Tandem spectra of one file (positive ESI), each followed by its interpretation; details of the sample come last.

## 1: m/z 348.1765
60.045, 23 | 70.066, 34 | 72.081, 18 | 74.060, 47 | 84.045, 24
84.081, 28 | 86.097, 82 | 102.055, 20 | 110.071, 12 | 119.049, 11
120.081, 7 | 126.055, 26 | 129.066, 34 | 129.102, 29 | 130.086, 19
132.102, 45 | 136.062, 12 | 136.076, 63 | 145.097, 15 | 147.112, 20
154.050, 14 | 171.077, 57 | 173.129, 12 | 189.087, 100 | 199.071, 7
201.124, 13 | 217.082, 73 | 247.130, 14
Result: [M+H]+ of C14H25N3O7; a weak lead is Thr-Asp-Ile, CCC(C)C(NC(=O)C(CC(=O)O)NC(=O)C(N)C(C)O)C(=O)O or something close to it. Class: Polypeptides. RT 52 s.
Chance of each structure for C14H25N3O7 [M+H]+: Thr-Asp-Ile, CCC(C)C(NC(=O)C(CC(=O)O)NC(=O)C(N)C(C)O)C(=O)O: 29% | Thr-Asp-Leu, CC(C)CC(NC(=O)C(CC(=O)O)NC(=O)C(N)C(C)O)C(=O)O: 10% | other: 61%
Assigned peaks: 60.045 = C2H6NO+ | 70.066 = C4H8N+ | 72.081 = C4H10N+ | 74.060 = C3H8NO+ | 84.045 = C4H6NO+ | 84.081 = C5H10N+ | 86.097 = C5H12N+ | 102.055 = C4H8NO2+ | 110.071 = C5H8N3+ | 119.049 = C8H7O+ | 120.081 = C8H10N+ | 126.055 = C6H8NO2+ | 129.066 = C5H9N2O2+ | 130.086 = C6H12NO2+ | 132.102 = C6H14NO2+ | 136.076 = C8H10NO+ | 145.097 = C6H13N2O2+ | 147.112 = C6H15N2O2+ | 154.050 = C7H8NO3+ | 171.077 = C7H11N2O3+ | 173.129 = C8H17N2O2+ | 189.087 = C7H13N2O4+ | 199.071 = C8H11N2O4+ | 201.124 = C9H17N2O3+ | 217.082 = C8H13N2O5+ | 247.130 = C10H19N2O5+

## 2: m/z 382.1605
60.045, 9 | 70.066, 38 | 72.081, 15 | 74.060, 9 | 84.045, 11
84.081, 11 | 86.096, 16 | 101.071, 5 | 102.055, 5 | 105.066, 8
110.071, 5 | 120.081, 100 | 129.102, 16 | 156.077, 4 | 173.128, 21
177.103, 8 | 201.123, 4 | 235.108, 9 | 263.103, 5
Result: [M+H]+ of C17H23N3O7; a weak lead is Phe-Asp-Thr, CC(O)C(NC(=O)C(CC(=O)O)NC(=O)C(N)Cc1ccccc1)C(=O)O or something close to it. Class: Polypeptides. RT 54 s.
Chance of each structure for C17H23N3O7 [M+H]+: Phe-Asp-Thr, CC(O)C(NC(=O)C(CC(=O)O)NC(=O)C(N)Cc1ccccc1)C(=O)O: 41% | Phe-Ser-Glu, NC(Cc1ccccc1)C(=O)NC(CO)C(=O)NC(CCC(=O)O)C(=O)O: 5% | Ser-Phe-Glu, NC(CO)C(=O)NC(Cc1ccccc1)C(=O)NC(CCC(=O)O)C(=O)O: 3% | other: 51%
Assigned peaks: 60.045 = C2H6NO+ | 70.066 = C4H8N+ | 72.081 = C4H10N+ | 74.060 = C3H8NO+ | 84.045 = C4H6NO+ | 84.081 = C5H10N+ | 86.096 = C5H12N+ | 101.071 = C4H9N2O+ | 102.055 = C4H8NO2+ | 105.066 = C3H9N2O2+ | 110.071 = C5H8N3+ | 120.081 = C8H10N+ | 156.077 = C6H10N3O2+ | 173.128 = C8H17N2O2+ | 177.103 = C10H13N2O+ | 201.123 = C9H17N2O3+ | 235.108 = C12H15N2O3+ | 263.103 = C13H15N2O4+

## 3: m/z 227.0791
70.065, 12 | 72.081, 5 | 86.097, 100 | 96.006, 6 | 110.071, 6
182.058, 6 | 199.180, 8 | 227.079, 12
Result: Composition C11H12N2NaO2+; not identified further. RT 54 s.

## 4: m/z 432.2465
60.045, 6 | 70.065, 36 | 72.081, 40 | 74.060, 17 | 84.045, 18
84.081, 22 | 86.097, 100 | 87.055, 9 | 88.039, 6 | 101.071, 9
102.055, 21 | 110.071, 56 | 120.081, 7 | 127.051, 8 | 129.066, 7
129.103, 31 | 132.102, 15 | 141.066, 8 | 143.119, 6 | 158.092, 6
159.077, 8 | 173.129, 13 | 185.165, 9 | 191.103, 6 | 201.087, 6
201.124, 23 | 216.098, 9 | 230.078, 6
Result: Small ions: 159.077 C6H11N2O3+, 143.119 C7H15N2O+, 141.066 C6H9N2O2+, 132.102 C6H14NO2+, 129.066 C5H9N2O2+, 127.051 C5H7N2O2+, 120.081 C8H10N+, 110.071 C5H8N3+, 102.055 C4H8NO2+, 101.071 C4H9N2O+, 88.039 C3H6NO2+, 87.055 C3H7N2O+, 86.097 C5H12N+, 84.081 C5H10N+, 84.045 C4H6NO+, 74.060 C3H8NO+, 72.081 C4H10N+, 70.065 C4H8N+, 60.045 C2H6NO+. RT 55 s.

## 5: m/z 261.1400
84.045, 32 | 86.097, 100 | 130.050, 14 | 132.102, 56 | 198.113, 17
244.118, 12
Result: Small ions: 132.102 C6H14NO2+, 86.097 C5H12N+, 84.045 C4H6NO+. RT 55 s.

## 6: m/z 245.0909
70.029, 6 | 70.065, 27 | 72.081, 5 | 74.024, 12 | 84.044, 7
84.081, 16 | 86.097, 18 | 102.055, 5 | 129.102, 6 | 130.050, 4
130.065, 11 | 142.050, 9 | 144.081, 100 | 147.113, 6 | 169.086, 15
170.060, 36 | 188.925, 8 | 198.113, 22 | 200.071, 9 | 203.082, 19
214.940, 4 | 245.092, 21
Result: Best ion formula, uncertain: C13H13N2O3+. A better scan would help confirm this. RT 56 s.
Chance of each structure for C13H12N2O3 [M+H]+: 2-[2-(1H-indol-3-yl)-4-oxoazetidin-1-yl]acetic acid, O=C(O)CN1C(=O)CC1c1c[nH]c2ccccc12: 7% | O=Cn1c2c(c3ccccc31)CC(C(=O)O)NC2: 5% | other: 88%
Assigned peaks: 70.029 = C3H4NO+ | 70.065 = C4H8N+ | 74.024 = C2H4NO2+ | 84.044 = C4H6NO+ | 102.055 = C4H8NO2+ | 130.050 = C5H8NO3+ | 130.065 = C9H8N+ | 142.050 = C6H8NO3+ | 144.081 = C10H10N+ | 170.060 = C11H8NO+ loss of C2H5NO2 | 200.071 = C12H10NO2+ loss of CH3NO | 203.082 = C11H11N2O2+ loss of C2H2O | 245.092 = C13H13N2O3+ precursor

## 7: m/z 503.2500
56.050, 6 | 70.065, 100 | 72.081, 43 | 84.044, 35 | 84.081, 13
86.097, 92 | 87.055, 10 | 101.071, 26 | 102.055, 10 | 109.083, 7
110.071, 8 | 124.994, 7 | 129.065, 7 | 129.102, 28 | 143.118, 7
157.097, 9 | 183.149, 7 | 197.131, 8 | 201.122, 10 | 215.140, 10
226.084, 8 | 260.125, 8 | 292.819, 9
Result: Best ion formula, uncertain: C24H33N6O6+. The selected precursor is its M+2 isotope peak. RT 56 s.

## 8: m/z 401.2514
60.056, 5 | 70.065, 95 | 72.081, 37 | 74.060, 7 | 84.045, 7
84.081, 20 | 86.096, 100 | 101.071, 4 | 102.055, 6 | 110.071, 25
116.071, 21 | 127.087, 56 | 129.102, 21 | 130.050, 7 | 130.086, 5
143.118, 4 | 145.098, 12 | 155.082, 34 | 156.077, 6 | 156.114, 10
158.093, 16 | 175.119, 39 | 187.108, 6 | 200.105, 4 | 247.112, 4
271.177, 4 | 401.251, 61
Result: Best ion formula, uncertain: C17H33N6O5+. RT 57 s.
Assigned peaks: 70.065 = C4H8N+ | 72.081 = C4H10N+ | 74.060 = C3H8NO+ | 84.045 = C4H6NO+ | 84.081 = C5H10N+ | 86.096 = C5H12N+ | 101.071 = C4H9N2O+ | 102.055 = C4H8NO2+ | 110.071 = C5H8N3+ | 116.071 = C5H10NO2+ | 127.087 = C6H11N2O+ | 130.050 = C5H8NO3+ | 130.086 = C6H12NO2+ | 143.118 = C7H15N2O+ | 145.098 = C6H13N2O2+ | 155.082 = C7H11N2O2+ | 156.077 = C6H10N3O2+ | 156.114 = C7H14N3O+ | 158.093 = C6H12N3O2+ | 175.119 = C6H15N4O2+ | 187.108 = C8H15N2O3+ | 271.177 = C12H23N4O3+ | 401.251 = C17H33N6O5+ precursor

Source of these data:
Organism or sample type: Mus musculus
MS platform: Q Exactive
Extract: methanol-water (1:1)
Method: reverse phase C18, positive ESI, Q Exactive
Study: ABX 3D Mouse Plates 1-16
Repository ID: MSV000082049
